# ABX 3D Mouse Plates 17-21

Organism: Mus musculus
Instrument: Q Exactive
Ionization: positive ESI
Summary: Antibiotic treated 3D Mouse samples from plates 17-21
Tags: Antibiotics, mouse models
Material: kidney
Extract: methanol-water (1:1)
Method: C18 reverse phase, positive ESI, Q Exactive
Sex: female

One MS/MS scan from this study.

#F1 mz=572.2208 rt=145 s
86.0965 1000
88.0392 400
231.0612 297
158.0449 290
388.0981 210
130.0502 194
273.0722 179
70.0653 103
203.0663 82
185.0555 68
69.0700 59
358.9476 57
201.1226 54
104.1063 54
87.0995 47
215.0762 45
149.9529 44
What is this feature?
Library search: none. Formula: undetermined. Low-mass fragments fit 158.0449 C6H8NO4+, 130.0502 C5H8NO3+, 88.0392 C3H6NO2+, 86.0965 C5H12N+, 70.0653 C4H8N+, 69.0700 C5H9+. Commonly read as 86.0965 (leucine or isoleucine immonium), though other structures fit.
